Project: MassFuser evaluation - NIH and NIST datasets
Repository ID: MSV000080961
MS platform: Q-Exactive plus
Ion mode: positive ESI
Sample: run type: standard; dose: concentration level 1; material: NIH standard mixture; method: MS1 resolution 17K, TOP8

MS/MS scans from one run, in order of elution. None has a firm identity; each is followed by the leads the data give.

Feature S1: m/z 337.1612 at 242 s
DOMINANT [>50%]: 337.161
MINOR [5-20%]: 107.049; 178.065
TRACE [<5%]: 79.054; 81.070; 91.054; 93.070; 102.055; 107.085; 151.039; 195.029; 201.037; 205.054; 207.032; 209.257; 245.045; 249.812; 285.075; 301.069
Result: Likely formula C16H26O6 ([M+Na]+, ion C16H26NaO6+). This ion alone may not settle the call.

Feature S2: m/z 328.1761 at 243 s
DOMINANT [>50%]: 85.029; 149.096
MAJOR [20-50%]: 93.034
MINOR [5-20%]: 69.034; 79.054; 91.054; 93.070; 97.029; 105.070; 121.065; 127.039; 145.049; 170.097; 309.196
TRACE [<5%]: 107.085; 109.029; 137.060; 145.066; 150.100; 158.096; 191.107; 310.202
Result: Fragments: 149.096 C10H13O+, 85.029 C4H5O2+. Likely Bidenoside C, CC=CC#CC#CCCCOC1OC(CO)C(O)C(O)C1O or a close isomer (C16H22O6, [M+NH4]+).
Ranked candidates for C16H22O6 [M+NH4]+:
- Bidenoside C, CC=CC#CC#CCCCOC1OC(CO)C(O)C(O)C1O 0.23
- none of these 0.77

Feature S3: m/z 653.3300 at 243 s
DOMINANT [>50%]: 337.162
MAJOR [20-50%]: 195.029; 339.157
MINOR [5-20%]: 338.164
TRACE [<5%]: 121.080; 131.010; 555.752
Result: Formula candidates: C35H50NaO10+, score 0.43.

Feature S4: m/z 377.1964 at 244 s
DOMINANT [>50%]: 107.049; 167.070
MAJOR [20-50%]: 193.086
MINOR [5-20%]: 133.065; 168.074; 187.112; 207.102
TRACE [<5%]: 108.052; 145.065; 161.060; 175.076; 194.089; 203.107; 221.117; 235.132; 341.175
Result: [M+H]+ of C21H28O6, probably Diarylcomosol III, COc1cc(CCC(O)CC(O)CCc2ccc(O)cc2)cc(OC)c1O. Class: Diarylheptanoids.
Ranked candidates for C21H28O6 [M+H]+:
- Diarylcomosol III, COc1cc(CCC(O)CC(O)CCc2ccc(O)cc2)cc(OC)c1O 0.77
- none of these 0.23

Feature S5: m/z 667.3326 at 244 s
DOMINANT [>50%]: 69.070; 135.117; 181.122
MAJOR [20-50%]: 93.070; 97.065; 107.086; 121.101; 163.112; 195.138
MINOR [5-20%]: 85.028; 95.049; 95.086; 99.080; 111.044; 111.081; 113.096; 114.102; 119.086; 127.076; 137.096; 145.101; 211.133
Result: Low-mass fragments fit 163.112 C11H15O+, 135.117 C10H15+, 121.101 C9H13+, 93.070 C7H9+, 69.070 C5H9+. Formula candidates: C34H51O13+, score 0.76. The first would be C34H50O13 as [M+H]+.

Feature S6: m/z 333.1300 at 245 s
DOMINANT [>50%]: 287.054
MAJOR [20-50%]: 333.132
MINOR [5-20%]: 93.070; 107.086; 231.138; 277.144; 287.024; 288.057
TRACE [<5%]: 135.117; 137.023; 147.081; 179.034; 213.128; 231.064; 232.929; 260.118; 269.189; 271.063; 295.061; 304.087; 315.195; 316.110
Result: Ion formula C16H22NaO6+; adduct and structure open. This ion alone may not settle the call.

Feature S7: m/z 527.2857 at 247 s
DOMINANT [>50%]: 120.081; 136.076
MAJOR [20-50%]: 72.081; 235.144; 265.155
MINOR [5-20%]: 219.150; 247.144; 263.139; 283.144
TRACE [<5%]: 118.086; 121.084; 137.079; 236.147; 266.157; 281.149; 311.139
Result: [M+H]+ of C28H38N4O6; a weak lead is Val-Phe-Val-Tyr, CC(C)C(N)C(=O)NC(Cc1ccccc1)C(=O)NC(C(=O)NC(Cc1ccc(O)cc1)C(=O)O)C(C)C or something close to it.
Ranked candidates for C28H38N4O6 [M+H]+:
- Bilaid B, CC(C)C(NC(=O)C(N)Cc1ccccc1)C(=O)NC(C(=O)NC(Cc1ccc(O)cc1)C(=O)O)C(C)C 0.30
- Val-Phe-Val-Tyr, CC(C)C(N)C(=O)NC(Cc1ccccc1)C(=O)NC(C(=O)NC(Cc1ccc(O)cc1)C(=O)O)C(C)C 0.10
- none of these 0.60

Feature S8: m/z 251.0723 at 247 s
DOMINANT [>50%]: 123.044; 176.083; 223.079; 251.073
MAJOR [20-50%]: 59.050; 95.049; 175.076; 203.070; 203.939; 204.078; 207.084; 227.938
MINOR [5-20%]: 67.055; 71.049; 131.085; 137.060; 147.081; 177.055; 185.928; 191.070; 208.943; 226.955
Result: Neutral losses: CH4S to 203.070. Low-mass fragments fit 123.044 C7H7O2+, 95.049 C6H7O+, 71.049 C4H7O+, 67.055 C5H7+, 59.050 C3H7O+.

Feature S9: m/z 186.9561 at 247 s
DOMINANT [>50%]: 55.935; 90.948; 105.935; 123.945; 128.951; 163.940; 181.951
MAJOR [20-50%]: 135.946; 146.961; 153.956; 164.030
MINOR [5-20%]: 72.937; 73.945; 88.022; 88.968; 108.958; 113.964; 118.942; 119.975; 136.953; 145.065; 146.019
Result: Reads as inorganic or metal-containing ion.

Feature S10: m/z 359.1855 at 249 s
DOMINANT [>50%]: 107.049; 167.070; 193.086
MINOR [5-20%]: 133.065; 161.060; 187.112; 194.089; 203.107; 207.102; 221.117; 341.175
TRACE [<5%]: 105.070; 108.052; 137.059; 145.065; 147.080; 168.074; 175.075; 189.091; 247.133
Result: [M+H-H2O]+ of C21H28O6; best candidate, uncertain: Diarylcomosol III, COc1cc(CCC(O)CC(O)CCc2ccc(O)cc2)cc(OC)c1O.
Ranked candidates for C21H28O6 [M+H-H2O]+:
- Diarylcomosol III, COc1cc(CCC(O)CC(O)CCc2ccc(O)cc2)cc(OC)c1O 0.68
- none of these 0.32

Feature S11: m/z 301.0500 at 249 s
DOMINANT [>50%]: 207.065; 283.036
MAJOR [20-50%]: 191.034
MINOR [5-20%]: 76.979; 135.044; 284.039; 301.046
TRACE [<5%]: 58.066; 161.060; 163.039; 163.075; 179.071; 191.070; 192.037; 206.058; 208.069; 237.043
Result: Reads as metal adduct ion.

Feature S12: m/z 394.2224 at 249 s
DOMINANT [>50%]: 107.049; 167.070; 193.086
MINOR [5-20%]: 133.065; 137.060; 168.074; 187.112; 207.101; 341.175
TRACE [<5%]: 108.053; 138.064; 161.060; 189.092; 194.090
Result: [M+NH4]+ of C21H28O6; best candidate, uncertain: Diarylcomosol III, COc1cc(CCC(O)CC(O)CCc2ccc(O)cc2)cc(OC)c1O.
Ranked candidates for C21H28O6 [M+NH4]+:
- Diarylcomosol III, COc1cc(CCC(O)CC(O)CCc2ccc(O)cc2)cc(OC)c1O 0.65
- none of these 0.35

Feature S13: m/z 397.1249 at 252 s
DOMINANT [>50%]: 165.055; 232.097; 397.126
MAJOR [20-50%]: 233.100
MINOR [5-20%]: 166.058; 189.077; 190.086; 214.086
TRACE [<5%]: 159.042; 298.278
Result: Ion formula C20H22NaO7+; adduct and structure open. This ion alone may not settle the call.

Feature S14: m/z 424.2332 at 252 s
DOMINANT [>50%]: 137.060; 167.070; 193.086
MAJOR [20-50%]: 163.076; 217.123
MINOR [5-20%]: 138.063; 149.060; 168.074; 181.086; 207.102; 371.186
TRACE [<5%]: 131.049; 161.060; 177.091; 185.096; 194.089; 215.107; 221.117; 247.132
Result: [M+NH4]+ of C22H30O7, probably COc1cc(CCC(O)CC(O)CCc2cc(OC)c(O)c(OC)c2)ccc1O. Class: Diarylheptanoids.
Ranked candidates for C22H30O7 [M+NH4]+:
- COc1cc(CCC(O)CC(O)CCc2cc(OC)c(O)c(OC)c2)ccc1O 0.73
- none of these 0.27

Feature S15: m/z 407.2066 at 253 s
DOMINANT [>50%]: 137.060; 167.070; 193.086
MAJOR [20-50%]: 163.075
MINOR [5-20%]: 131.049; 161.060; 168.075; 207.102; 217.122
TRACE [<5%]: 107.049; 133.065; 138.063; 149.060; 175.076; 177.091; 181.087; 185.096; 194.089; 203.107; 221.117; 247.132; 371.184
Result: [M+H]+ of C22H30O7; best candidate, uncertain: COc1cc(CCC(O)CC(O)CCc2cc(OC)c(O)c(OC)c2)ccc1O.
Ranked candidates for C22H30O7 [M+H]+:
- COc1cc(CCC(O)CC(O)CCc2cc(OC)c(O)c(OC)c2)ccc1O 0.66
- none of these 0.34
